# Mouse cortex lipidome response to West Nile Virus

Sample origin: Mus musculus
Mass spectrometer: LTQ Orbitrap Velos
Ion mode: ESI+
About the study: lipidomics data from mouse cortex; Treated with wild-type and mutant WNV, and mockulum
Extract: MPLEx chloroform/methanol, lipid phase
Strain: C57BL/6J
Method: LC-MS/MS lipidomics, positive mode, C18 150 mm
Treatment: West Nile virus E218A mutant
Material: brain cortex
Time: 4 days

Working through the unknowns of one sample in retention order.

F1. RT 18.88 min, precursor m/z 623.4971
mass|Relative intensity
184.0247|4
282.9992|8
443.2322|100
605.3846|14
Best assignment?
Ion formula probably C36H67N2O6+. Another ion of the same compound would help confirm this. Some main peaks are unassigned, so the spectrum may be mixed.

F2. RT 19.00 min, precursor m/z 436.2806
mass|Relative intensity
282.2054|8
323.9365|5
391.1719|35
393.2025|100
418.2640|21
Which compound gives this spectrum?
Composition C21H43NO6P+; not identified further. A better scan would help confirm this. Some main peaks are unassigned, so the spectrum may be mixed.

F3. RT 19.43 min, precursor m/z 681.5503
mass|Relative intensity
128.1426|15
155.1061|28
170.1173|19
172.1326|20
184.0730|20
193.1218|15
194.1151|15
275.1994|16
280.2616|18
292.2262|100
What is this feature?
By mass alone: 170.1173 C9H16NO2+, 128.1426 C8H18N+.

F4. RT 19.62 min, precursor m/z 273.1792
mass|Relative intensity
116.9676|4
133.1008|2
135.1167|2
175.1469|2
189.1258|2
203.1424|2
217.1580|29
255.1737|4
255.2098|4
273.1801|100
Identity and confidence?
By mass alone: 135.1167 C10H15+.

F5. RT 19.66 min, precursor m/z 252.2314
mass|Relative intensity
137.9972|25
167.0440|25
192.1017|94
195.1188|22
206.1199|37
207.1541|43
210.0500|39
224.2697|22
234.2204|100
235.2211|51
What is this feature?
Ion formula probably C16H30NO+.

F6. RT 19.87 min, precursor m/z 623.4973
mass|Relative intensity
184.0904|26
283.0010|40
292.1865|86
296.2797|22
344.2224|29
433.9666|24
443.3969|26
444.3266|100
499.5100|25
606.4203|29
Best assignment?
Ion formula probably C36H67N2O6+. Another ion of the same compound would help confirm this.

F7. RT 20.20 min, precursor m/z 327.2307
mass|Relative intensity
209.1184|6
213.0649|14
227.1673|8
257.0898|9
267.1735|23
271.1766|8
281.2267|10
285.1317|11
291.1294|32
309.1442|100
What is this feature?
Ion formula probably C22H31O2+. Some main peaks are unassigned, so the spectrum may be mixed.

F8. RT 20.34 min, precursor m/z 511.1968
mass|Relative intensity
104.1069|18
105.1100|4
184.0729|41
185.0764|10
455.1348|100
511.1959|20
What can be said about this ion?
Neutral losses: C4H8 to 455.1348. By mass alone: 104.1069 C5H14NO+.

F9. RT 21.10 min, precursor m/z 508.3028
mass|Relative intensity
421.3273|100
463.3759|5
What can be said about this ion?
Composition C24H47NO8P+; not identified further. A better scan would help confirm this. Some main peaks are unassigned, so the spectrum may be mixed.

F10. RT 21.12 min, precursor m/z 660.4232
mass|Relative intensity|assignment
184.0729|100|C5H15NO4P+
207.9975|10|
475.3381|8|
613.4905|9|
660.4200|22|C34H63NO9P+ (precursor)
Annotation?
Probably PS O-28:3, C34H62NO9P, as [M+H]+.

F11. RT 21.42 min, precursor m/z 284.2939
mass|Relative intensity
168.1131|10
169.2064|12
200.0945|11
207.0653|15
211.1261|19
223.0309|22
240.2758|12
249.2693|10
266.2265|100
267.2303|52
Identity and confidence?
Ion formula probably C18H38NO+.

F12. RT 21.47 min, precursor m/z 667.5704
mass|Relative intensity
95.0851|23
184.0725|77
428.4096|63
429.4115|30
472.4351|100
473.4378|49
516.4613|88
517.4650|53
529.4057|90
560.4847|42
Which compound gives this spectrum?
By mass alone: 95.0851 C7H11+.

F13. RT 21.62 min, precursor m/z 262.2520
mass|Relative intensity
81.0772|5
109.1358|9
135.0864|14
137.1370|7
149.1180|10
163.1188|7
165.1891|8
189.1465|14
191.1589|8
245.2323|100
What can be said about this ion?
Composition C18H32N+; not identified further. Another ion of the same compound would help confirm this. Some main peaks are unassigned, so the spectrum may be mixed.

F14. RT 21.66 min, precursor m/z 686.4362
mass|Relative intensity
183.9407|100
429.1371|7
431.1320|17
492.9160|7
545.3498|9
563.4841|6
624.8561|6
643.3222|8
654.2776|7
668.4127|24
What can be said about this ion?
Candidate ion formulas, none certain: C36H65NO9P+ 0.18.

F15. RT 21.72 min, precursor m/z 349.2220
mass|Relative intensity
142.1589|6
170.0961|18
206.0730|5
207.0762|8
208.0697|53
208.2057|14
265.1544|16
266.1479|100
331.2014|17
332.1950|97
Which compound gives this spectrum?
By mass alone: 170.0961 C12H12N+, 142.1589 C9H20N+.

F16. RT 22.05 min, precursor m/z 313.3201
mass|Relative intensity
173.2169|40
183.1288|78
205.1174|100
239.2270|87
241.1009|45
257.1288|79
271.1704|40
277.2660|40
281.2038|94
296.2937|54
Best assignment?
Ion formula probably C19H41N2O+.

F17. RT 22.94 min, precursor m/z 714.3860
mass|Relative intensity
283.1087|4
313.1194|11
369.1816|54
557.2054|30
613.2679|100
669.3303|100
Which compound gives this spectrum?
Candidate ion formulas, none certain: C30H61NNaO16+ 0.09. Neutral losses: C2H7N to 669.3303.

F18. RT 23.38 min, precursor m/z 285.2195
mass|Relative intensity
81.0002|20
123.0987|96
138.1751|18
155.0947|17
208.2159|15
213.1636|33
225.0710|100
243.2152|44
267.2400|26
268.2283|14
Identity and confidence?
Composition C20H29O+; not identified further. A better scan would help confirm this. Some main peaks are unassigned, so the spectrum may be mixed.

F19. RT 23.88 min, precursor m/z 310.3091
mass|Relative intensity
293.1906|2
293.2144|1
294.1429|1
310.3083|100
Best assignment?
Ion formula probably C20H40NO+. A better scan would help confirm this.

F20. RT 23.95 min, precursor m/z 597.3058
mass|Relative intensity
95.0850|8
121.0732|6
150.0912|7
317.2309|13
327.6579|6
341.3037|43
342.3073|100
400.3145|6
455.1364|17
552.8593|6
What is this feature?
By mass alone: 150.0912 C9H12NO+, 95.0850 C7H11+.

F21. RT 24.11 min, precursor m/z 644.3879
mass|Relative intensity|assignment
135.0800|12|C9H11O+
163.0749|11|C10H11O2+
341.3037|8|C21H41O3+
503.3719|100|C31H51O5+
What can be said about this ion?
Ion formula probably C33H59NO9P+.

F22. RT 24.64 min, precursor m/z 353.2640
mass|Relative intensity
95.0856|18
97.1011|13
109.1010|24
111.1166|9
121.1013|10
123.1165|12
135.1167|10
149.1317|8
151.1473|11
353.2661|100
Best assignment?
By mass alone: 151.1473 C11H19+, 149.1317 C11H17+, 135.1167 C10H15+, 123.1165 C9H15+, 121.1013 C9H13+, 111.1166 C8H15+, 109.1010 C8H13+, 97.1011 C7H13+, 95.0856 C7H11+.

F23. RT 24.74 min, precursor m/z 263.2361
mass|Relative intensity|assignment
95.0854|11|C7H11+
109.1010|11|C8H13+
121.1009|4|C9H13+
123.1166|8|C9H15+
135.1166|4|C10H15+
137.1322|4|C10H17+
149.1322|4|C11H17+
165.1633|4|C12H21+ (C6H10O lost)
245.2258|21|C18H29+ (H2O lost)
263.2364|100|C18H31O+ (precursor)
What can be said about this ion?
Probably FA 18:2, C18H32O2, as [M+H-H2O]+.

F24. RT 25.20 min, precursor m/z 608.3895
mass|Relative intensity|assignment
95.0853|7|C7H11+
109.0645|10|C7H9O+
109.1007|7|C8H13+
112.0757|9|C6H10NO+
154.0852|8|C8H12NO2+
167.9789|14|
184.0729|99|C5H15NO4P+
186.1120|19|C9H16NO3+
341.3039|100|C21H41O3+
449.3604|16|C28H49O4+
Which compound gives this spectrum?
Ion formula probably C30H59NO9P+.

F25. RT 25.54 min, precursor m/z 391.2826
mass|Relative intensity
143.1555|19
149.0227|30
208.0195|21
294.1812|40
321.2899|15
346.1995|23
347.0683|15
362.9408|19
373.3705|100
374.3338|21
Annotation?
Ion formula probably C24H39O4+.

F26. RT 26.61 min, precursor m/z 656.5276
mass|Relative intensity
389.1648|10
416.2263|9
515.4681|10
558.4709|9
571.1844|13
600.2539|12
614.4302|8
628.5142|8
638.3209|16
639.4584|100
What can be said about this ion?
Composition C34H74NO10+; not identified further. A better scan would help confirm this. Some main peaks are unassigned, so the spectrum may be mixed.

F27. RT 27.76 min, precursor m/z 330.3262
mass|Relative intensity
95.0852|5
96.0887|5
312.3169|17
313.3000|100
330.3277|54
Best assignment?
Neutral losses: NH3 to 313.3000, H2O to 312.3169.

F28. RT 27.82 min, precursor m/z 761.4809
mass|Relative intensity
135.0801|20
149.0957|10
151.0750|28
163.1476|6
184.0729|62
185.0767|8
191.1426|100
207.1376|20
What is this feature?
By mass alone: 163.1476 C12H19+, 149.0957 C10H13O+, 135.0801 C9H11O+.

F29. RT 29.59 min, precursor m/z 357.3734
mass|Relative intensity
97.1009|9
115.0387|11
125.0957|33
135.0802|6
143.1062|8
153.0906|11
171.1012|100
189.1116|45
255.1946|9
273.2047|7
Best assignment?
By mass alone: 135.0802 C9H11O+, 125.0957 C8H13O+, 115.0387 C5H7O3+, 97.1009 C7H13+.

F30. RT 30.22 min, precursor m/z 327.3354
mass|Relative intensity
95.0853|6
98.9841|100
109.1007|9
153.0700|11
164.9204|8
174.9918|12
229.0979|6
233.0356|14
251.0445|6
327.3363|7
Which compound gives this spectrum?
By mass alone: 109.1007 C8H13+, 95.0853 C7H11+.

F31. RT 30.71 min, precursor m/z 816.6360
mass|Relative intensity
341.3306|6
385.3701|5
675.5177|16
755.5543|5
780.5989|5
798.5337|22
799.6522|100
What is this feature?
Composition C42H90NO13+; not identified further. A better scan would help confirm this. Some main peaks are unassigned, so the spectrum may be mixed.

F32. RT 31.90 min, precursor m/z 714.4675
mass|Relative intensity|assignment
105.0696|23|C8H9+
119.0853|25|C9H11+
121.0645|23|C8H9O+
131.0852|36|C10H11+
173.1321|31|C13H17+
191.1425|46|C13H19O+
215.1424|36|C15H19O+
341.3038|100|C21H41O3+
555.4390|41|
573.4504|84|C36H61O5+
What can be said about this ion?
Ion formula probably C38H69NO9P+.

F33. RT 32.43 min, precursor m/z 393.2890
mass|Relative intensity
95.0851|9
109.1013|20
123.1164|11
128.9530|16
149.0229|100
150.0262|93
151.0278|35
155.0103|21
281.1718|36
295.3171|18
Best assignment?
By mass alone: 123.1164 C9H15+, 109.1013 C8H13+, 95.0851 C7H11+.

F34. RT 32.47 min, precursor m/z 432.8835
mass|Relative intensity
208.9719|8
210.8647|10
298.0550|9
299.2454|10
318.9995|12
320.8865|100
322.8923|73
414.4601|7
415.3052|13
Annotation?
Reads as inorganic or metal-containing ion. A better scan would help confirm this.
